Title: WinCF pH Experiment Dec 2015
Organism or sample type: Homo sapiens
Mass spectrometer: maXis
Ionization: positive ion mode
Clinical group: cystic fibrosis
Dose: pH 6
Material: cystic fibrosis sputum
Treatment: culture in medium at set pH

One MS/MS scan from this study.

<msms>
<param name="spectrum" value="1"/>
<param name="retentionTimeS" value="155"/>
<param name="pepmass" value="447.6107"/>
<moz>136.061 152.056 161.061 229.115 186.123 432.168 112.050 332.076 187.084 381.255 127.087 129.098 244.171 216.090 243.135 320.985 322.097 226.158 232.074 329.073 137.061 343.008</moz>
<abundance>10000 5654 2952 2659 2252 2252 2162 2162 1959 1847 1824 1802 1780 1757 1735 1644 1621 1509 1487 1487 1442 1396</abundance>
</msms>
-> By mass alone: 112.050 C4H6N3O+. No confident formula. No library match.
